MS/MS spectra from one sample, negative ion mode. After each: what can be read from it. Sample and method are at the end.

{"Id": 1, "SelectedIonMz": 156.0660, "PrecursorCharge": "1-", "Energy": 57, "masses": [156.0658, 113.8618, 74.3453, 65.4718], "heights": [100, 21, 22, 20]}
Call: Ion formula probably C7H10NO3-. This scan alone may not settle the call. It comes off at 1.8 min.

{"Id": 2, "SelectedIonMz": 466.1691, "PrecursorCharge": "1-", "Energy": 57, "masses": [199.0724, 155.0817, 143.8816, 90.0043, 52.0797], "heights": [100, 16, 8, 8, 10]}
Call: No formula scored well. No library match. It comes off at 1.7 min.

{"Id": 3, "SelectedIonMz": 184.0723, "Energy": 57, "masses": [184.0728, 166.0621, 141.0665, 125.0351, 124.0400, 123.0557, 98.0238, 97.0398, 96.0083, 87.0553, 85.0397], "heights": [100, 47, 27, 66, 10, 24, 35, 13, 11, 28, 21], "assignment": ["precursor", "C7H8N3O2- loss of H2O", "C6H9N2O2- loss of HNCO", "C5H5N2O2- loss of C2H5NO", "C6H6NO2- loss of CH4N2O", "C6H7N2O- loss of CH3NO2", "C4H4NO2- loss of C3H6N2O", "C4H5N2O- loss of C3H5NO2", "C4H2NO2- loss of C3H8N2O", "C3H7N2O- loss of C4H3NO2", "C3H5N2O- loss of C4H5NO2"]}
Call: Tentatively 2-(5-methyl-3,6-dioxopiperazin-2-yl)acetamide, CC1NC(=O)C(CC(N)=O)NC1=O or a related isomer (C7H11N3O3, [M-H]-). It comes off at 1.7 min.
Ranked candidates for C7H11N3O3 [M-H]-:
- 2-(5-methyl-3,6-dioxopiperazin-2-yl)acetamide, CC1NC(=O)C(CC(N)=O)NC1=O (0.69)
- something else (0.31)

{"Id": 4, "SelectedIonMz": 112.9848, "Energy": 57, "masses": [112.9847, 68.9948], "heights": [4, 100], "assignment": ["precursor", "CF3- loss of CO2"]}
Call: Likely Trifluoroacetic acid, O=C(O)C(F)(F)F (C2HF3O2, [M-H]-). This scan alone may not settle the call. It comes off at 1.9 min.
Ranked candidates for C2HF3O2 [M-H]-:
- Trifluoroacetic acid, O=C(O)C(F)(F)F (0.77)
- something else (0.23)

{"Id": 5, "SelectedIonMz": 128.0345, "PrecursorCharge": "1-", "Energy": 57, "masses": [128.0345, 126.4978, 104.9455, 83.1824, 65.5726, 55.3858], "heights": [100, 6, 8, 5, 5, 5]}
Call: Composition C5H6NO3-; not identified further. This scan alone may not settle the call. It comes off at 1.7 min.

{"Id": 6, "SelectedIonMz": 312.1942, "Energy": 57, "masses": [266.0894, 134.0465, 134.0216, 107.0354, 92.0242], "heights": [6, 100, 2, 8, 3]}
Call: No formula scored well. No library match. The spectrum may be mixed. It comes off at 1.8 min.

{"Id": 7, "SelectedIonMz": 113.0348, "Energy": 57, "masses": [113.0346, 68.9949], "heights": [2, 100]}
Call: Composition C4H5N2O2-; not identified further. May be an in-source fragment. Some main peaks are unassigned, so the spectrum may be mixed. The spectrum may be mixed. It comes off at 1.8 min.

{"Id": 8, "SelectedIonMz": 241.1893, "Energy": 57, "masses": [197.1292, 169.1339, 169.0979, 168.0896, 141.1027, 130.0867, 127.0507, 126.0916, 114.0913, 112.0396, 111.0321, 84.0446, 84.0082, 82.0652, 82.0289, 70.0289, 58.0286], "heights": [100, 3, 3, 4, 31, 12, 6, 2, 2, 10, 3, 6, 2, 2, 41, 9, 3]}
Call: No formula scored well. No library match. The spectrum may be mixed. It comes off at 1.6 min.

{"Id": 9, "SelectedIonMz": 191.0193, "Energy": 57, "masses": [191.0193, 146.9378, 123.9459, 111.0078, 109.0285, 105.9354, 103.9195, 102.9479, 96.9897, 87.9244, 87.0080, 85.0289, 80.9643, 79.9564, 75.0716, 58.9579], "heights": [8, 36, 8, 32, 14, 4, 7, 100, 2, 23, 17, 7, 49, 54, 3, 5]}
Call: Composition C6H7O7-; not identified further. Some main peaks are unassigned, so the spectrum may be mixed. The spectrum may be mixed. It comes off at 1.9 min.

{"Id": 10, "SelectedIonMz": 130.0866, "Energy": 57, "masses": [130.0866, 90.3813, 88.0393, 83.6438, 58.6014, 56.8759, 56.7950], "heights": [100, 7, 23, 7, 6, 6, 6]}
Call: Composition C6H12NO2-; not identified further. This scan alone may not settle the call. It comes off at 1.7 min.

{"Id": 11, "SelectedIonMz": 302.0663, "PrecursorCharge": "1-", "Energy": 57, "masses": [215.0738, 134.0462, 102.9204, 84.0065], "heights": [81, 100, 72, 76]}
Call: Likely Adenosine, Nc1ncnc2c1ncn2C1OC(CO)C(O)C1O (C10H13N5O4, [M+Cl]-). It comes off at 1.7 min.
Ranked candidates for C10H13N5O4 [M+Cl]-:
- Adenosine, Nc1ncnc2c1ncn2C1OC(CO)C(O)C1O (0.72)
- something else (0.28)

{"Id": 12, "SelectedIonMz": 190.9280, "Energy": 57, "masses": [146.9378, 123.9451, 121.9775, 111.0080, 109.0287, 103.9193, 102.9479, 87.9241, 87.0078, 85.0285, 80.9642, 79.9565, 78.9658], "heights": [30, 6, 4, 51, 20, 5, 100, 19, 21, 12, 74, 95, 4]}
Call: Reads as inorganic or metal-containing ion. The spectrum may be mixed. It comes off at 1.9 min.

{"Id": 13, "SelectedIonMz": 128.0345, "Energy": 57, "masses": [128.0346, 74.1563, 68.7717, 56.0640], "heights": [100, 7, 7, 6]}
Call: Ion formula probably C5H6NO3-. This scan alone may not settle the call. It comes off at 1.7 min.

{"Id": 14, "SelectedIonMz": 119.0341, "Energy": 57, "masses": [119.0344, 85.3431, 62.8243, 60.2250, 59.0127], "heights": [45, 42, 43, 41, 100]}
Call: Composition C4H7O4-; not identified further. This scan alone may not settle the call. It comes off at 1.8 min.

{"Id": 15, "SelectedIonMz": 380.0825, "PrecursorCharge": "1-", "Energy": 57, "masses": [305.2747, 238.1476, 112.9847, 68.9949], "heights": [11, 10, 100, 74], "assignment": ["", "", "C2F3O2-", "CF3-"]}
Call: Likely Adenosine, Nc1ncnc2c1ncn2C1OC(CO)C(O)C1O (C10H13N5O4, [M+CF3COO]-). This ion alone may not settle the call. It comes off at 1.7 min.

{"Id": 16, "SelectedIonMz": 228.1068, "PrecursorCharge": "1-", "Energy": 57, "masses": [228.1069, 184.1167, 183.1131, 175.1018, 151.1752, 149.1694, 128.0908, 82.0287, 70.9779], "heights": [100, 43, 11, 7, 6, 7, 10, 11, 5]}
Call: Composition C10H15N2O4-; not identified further. The selected precursor is its M+1 isotope peak. It comes off at 1.9 min.

{"Id": 17, "SelectedIonMz": 112.9847, "Energy": 57, "masses": [112.9844, 68.9948], "heights": [4, 100], "assignment": ["precursor", "CF3- loss of CO2"]}
Call: Likely Trifluoroacetic acid, O=C(O)C(F)(F)F (C2HF3O2, [M-H]-). This scan alone may not settle the call. It comes off at 1.8 min.
Ranked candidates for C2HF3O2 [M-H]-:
- Trifluoroacetic acid, O=C(O)C(F)(F)F (0.77)
- something else (0.23)

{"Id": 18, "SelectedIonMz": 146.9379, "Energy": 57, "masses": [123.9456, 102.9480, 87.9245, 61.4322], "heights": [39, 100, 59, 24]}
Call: Reads as iron adduct ion (FeC2H3O4-). It comes off at 1.9 min.

{"Id": 19, "SelectedIonMz": 151.0063, "Energy": 57, "masses": [151.0061, 80.9643, 79.9564], "heights": [7, 100, 4], "assignment": ["precursor", "HO3S- loss of C4H6O", ""]}
Call: C4H7O4S-; most likely C4H8O4S as [M-H]-. No structure assigned. It comes off at 1.6 min.
Ranked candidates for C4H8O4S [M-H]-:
- C=C(CO)CS(=O)(=O)O (in silico) (0.10)
- 3-oxobutane-1-sulfonic acid, CC(=O)CCS(=O)(=O)O (0.07)
- something else (0.83)

{"Id": 20, "SelectedIonMz": 266.0896, "PrecursorCharge": "1-", "Energy": 57, "masses": [266.0893, 134.0465, 134.0222, 107.0356, 92.0245], "heights": [11, 100, 2, 10, 4], "assignment": ["precursor", "C5H4N5- deprotonated adenine", "", "", ""]}
Call: Likely Adenosine, Nc1ncnc2c1ncn2C1OC(CO)C(O)C1O (C10H13N5O4, [M-H]-). It comes off at 1.7 min.
Ranked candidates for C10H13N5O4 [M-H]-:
- Adenosine, Nc1ncnc2c1ncn2C1OC(CO)C(O)C1O (0.78)
- something else (0.22)

{"Id": 21, "SelectedIonMz": 248.0401, "PrecursorCharge": "1-", "Energy": 57, "masses": [179.4508, 168.3165, 139.2818, 112.9848, 105.3623, 82.3049, 68.9948, 62.6006, 55.4871, 51.6870, 50.8666], "heights": [4, 4, 3, 97, 3, 3, 100, 4, 3, 3, 3], "assignment": ["", "", "", "C2F3O2-", "", "", "CF3-", "", "", "", ""]}
Call: Likely Adenine, Nc1nc[nH]c2ncnc1-2 (C5H5N5, [M+CF3COO]-). This ion alone may not settle the call. It comes off at 1.7 min.

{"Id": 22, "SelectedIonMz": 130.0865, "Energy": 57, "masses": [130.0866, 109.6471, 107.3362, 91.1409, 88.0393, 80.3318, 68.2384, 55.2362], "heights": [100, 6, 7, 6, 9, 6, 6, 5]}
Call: Composition C6H12NO2-; not identified further. This scan alone may not settle the call. It comes off at 1.7 min.

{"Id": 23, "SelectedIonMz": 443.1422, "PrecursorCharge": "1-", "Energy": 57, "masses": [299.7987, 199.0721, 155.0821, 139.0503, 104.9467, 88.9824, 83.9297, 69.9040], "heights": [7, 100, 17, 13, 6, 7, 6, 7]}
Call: Candidate ion formulas, none certain: C17H23N4O10- 0.21. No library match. It comes off at 1.7 min.

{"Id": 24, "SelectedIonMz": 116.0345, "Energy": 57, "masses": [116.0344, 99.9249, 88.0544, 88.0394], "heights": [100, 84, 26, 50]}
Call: Composition C4H6NO3-; not identified further. This scan alone may not settle the call. It comes off at 1.7 min.

{"Id": 25, "SelectedIonMz": 130.0866, "Energy": 57, "masses": [130.0865, 93.8717, 88.0395, 68.9279, 53.0281], "heights": [100, 6, 7, 6, 5], "assignment": ["precursor", "", "C3H6NO2- loss of C3H6", "", ""]}
Call: Ion formula probably C6H12NO2-. It comes off at 1.8 min.

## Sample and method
Acquired on: Thermo Q Exactive HF hybrid Orbitrap
Preparation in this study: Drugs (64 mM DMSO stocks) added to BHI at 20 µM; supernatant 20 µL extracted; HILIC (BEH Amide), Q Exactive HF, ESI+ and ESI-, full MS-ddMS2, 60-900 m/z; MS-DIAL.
Material: bacterial growth medium
Medium: Brain Heart Infusion
Dose: 20 µM
Treatment: Alprazolam
Run type: medium control
Data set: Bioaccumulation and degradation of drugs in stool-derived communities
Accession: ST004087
